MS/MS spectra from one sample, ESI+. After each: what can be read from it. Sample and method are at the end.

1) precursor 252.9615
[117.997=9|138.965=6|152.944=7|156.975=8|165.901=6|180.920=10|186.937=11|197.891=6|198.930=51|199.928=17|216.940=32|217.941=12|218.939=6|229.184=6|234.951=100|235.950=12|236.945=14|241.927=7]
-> Reads as inorganic or metal-containing ion. This scan alone may not settle the call. Retention time: 56 s.

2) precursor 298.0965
[51.897=8|94.037=8|98.975=8|107.085=9 <C8H11+>|109.104=14|119.035=10 <C5H3N4+>|121.102=6|136.061=100 <C5H6N5+>|136.089=8|137.065=10|159.022=8 <C5H7N2O2S+>|163.149=7|164.094=10|188.929=7|193.948=7|240.091=7 <C9H14N5OS+ loss of C2H2O2>|247.083=7|256.898=7]
-> C11H16N5O3S+; most likely C11H15N5O3S as [M+H]+. No structure assigned. This scan alone may not settle the call. Retention time: 71 s.

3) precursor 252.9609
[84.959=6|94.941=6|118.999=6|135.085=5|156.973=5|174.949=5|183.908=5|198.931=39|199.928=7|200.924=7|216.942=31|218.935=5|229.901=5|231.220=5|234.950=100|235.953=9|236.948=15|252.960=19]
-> Reads as inorganic or metal-containing ion. This scan alone may not settle the call. Retention time: 125 s.

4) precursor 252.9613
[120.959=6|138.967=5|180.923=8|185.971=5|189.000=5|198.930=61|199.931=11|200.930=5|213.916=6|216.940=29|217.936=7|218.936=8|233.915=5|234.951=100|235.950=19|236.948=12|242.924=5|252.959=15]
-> Reads as inorganic or metal-containing ion. Retention time: 127 s.

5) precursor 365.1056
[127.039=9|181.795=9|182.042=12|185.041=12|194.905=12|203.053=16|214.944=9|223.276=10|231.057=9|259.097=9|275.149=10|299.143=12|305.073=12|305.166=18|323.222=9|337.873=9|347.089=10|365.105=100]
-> Tentative composition C12H22NaO11+. Retention time: 161 s.

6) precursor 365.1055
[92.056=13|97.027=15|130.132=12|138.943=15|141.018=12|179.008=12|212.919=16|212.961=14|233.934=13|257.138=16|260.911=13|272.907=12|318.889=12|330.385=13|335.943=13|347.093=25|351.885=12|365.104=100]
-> Tentative composition C12H22NaO11+. Much of the strong signal is not assigned to this ion. Retention time: 257 s.

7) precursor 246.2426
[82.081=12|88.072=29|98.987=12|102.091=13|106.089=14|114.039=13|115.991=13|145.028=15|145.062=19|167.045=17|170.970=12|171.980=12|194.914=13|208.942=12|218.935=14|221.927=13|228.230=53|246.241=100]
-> Tentative composition C14H32NO2+. Much of the strong signal is not assigned to this ion. Retention time: 275 s.

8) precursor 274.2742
[88.076=7 <C4H10NO+>|102.091=5 <C5H12NO+>|106.085=13 <C4H12NO2+>|152.948=2|170.954=1|171.962=1|194.910=2|206.983=2|210.955=1|212.231=2|216.901=1|230.246=4 <C14H32NO+ loss of C2H4O>|231.253=3|234.950=3|256.263=22 <C16H34NO+ loss of H2O>|257.267=5|259.110=1|274.274=100 <C16H36NO2+ precursor>]
-> C16H36NO2+; most likely C16H35NO2 as [M+H]+. No structure assigned. Retention time: 315 s.
Structure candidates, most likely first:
Lauryldiethanolamine, CCCCCCCCCCCCN(CCO)CCO as [M+H]+: 38%
Palmitic acid, CCCCCCCCCCCCCCCC(=O)O as [M+NH4]+: 11%
none of these: 51%

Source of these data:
Sample origin: Homo sapiens
Mass spectrometer: maXis
Study design: Human breast milk was extracted with different solvents to compare extraction efficiency for untargeted metabolomics. Runs include blanks, dilution tests and solvent screen samples.
Preparation in this study: Breast milk extracted with different solvents; C18 reversed-phase UHPLC, Bruker maXis Impact, positive mode LC-MS/MS.
This injection: material: breast milk; method: C18 RP-UHPLC, positive mode, maXis Impact
Dataset: Breast Milk metabolomics - Solvent Screen
